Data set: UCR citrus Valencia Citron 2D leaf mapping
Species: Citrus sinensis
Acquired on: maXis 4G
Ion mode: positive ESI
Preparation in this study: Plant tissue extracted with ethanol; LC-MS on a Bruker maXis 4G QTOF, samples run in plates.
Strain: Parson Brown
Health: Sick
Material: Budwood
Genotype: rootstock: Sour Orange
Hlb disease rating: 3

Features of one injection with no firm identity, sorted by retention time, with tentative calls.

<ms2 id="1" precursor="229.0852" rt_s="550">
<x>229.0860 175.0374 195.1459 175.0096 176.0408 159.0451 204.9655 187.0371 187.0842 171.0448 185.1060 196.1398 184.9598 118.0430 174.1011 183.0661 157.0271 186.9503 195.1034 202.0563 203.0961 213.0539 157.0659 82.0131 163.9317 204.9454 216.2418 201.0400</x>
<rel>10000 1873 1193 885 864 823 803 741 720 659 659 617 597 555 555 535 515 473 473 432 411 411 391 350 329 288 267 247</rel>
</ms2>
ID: Tentative composition C14H13O3+.

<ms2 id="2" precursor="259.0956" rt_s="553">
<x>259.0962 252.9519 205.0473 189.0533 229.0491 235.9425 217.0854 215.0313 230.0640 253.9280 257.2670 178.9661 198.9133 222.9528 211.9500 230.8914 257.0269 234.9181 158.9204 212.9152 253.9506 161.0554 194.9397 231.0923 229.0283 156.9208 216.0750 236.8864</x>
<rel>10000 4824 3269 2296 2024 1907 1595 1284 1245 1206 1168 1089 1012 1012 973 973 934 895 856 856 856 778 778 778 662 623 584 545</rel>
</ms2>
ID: Ion formula C15H15O4+; adduct and structure open. A better scan would help confirm this.

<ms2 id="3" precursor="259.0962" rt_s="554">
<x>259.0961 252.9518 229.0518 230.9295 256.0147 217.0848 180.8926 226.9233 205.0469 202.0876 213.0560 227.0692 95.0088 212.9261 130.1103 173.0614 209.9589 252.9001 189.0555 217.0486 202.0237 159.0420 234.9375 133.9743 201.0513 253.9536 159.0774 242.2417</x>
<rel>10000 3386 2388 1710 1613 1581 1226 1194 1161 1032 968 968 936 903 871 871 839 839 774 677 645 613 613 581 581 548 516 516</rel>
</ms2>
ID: Tentative composition C15H15O4+.

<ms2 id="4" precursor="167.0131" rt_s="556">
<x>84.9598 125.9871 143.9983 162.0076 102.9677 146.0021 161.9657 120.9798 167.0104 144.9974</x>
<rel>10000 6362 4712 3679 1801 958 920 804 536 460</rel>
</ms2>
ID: Reads as inorganic or metal-containing ion.

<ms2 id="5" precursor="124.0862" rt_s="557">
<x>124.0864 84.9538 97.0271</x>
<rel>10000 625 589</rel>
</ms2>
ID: Ion formula C6H10N3+; adduct and structure open. A better scan would help confirm this.

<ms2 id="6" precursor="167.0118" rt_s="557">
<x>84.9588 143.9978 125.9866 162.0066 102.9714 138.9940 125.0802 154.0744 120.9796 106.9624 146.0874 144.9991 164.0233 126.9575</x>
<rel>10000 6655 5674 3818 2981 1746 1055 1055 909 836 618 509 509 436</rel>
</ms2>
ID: Reads as inorganic or metal-containing ion.

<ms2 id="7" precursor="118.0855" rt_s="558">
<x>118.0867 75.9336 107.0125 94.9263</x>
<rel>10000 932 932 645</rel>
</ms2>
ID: Tentative composition C5H12NO2+.

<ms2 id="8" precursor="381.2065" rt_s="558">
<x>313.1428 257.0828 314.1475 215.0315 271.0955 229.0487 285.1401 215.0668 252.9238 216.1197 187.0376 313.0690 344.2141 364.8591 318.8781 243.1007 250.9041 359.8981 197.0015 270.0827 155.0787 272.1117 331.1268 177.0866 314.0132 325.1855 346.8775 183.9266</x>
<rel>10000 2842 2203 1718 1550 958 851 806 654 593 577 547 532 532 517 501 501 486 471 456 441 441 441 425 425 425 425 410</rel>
<assignment>"C19H21O4+ (loss of C5H8)" "C15H13O4+" "" "" "C16H15O4+" "C13H9O4+" "" "" "" "" "C11H7O3+" "" "" "" "" "C15H15O3+" "" "" "" "" "" "" "" "" "" "" "" ""</assignment>
</ms2>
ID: Ion C24H29O4+, likely [M+H]+ of C24H28O4; structure open. Likely class: Coumarins and derivatives. A better scan would help confirm this.
Structure candidates for C24H28O4 [M+H]+, most likely first: Ponfolin, C=CC(C)(C)Oc1c2c(c(C(C)(C)C=C)c3oc(=O)ccc13)OC(C)(C)C=C2: 0.39; Clausarin, C=CC(C)(C)c1cc2c(O)c3c(c(C(C)(C)C=C)c2oc1=O)OC(C)(C)C=C3: 0.05; something else: 0.56

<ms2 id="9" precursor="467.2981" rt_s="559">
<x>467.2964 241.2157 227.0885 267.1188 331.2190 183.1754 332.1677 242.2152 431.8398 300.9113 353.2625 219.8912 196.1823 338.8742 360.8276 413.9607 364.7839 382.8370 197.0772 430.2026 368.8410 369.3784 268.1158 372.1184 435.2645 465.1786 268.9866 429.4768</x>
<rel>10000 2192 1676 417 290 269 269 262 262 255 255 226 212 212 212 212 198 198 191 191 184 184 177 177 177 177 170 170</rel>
<assignment>"C24H44NaO7+ precursor" "C15H29O2+" "C9H16NaO5+" "C12H20NaO5+" "" "C12H23O+" "" "" "" "" "" "" "" "" "" "" "" "" "C8H14NaO4+" "" "" "" "" "" "" "" "" ""</assignment>
</ms2>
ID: Tentative composition C24H44NaO7+. Another ion of the same compound would help confirm this.

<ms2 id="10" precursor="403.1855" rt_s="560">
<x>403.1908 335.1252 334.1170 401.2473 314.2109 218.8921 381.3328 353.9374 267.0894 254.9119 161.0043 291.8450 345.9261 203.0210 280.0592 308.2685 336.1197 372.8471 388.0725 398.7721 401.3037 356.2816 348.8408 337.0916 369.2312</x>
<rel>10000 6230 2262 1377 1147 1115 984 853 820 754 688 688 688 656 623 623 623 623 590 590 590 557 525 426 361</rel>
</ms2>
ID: Tentative composition C24H28NaO4+. A better scan would help confirm this.

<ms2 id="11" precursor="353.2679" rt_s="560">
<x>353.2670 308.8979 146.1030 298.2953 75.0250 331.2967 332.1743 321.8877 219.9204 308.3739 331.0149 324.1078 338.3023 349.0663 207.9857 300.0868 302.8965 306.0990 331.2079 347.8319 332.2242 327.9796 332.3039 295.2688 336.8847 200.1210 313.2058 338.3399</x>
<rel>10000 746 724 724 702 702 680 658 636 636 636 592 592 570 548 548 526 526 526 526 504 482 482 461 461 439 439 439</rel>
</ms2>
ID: Tentative composition C19H38NaO4+. Another ion of the same compound would help confirm this.

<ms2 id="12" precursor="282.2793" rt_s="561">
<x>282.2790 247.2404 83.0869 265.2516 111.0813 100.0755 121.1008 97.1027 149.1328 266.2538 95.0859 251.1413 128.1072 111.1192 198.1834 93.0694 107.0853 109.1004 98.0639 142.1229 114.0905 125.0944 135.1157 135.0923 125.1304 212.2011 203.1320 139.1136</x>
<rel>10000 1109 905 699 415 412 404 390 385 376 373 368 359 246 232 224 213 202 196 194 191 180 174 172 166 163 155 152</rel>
<assignment>"C18H36NO+ precursor" "C18H31+ (loss of H2O + NH3)" "C6H11+" "C18H33O+ (loss of NH3)" "C7H11O+" "C5H10NO+" "C9H13+" "" "C11H17+" "" "C7H11+" "" "C7H14NO+" "" "C12H24NO+ (loss of C6H12)" "C7H9+" "C8H11+" "C8H13+" "" "C8H16NO+" "C6H12NO+" "" "C10H15+" "" "" "C13H26NO+ (loss of C5H10)" "" ""</assignment>
</ms2>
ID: A weak lead: FA 18:1 amide, C18H35NO, [M+H]+.

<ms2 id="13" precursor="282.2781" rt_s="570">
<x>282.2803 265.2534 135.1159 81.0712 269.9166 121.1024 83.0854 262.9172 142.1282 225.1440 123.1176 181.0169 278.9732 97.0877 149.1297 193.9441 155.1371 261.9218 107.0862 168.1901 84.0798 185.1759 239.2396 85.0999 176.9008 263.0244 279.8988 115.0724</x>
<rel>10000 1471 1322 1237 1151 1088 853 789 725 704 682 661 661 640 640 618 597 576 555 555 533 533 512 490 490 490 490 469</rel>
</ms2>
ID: Tentative composition C18H36NO+.

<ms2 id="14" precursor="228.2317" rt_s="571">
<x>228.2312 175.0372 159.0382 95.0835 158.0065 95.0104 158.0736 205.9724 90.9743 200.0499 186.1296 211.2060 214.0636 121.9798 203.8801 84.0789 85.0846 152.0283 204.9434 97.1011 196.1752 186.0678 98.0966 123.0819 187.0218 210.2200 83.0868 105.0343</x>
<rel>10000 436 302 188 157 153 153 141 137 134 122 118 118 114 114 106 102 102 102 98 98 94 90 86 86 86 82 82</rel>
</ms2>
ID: Tentative composition C14H30NO+. A better scan would help confirm this.

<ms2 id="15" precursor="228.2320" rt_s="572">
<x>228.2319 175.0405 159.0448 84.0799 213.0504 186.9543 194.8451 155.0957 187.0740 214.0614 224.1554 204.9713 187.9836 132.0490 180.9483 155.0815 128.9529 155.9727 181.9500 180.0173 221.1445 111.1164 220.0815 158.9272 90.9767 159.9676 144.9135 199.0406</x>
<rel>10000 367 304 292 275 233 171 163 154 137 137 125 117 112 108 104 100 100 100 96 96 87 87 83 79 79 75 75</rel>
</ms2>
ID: Tentative composition C14H30NO+. A better scan would help confirm this.
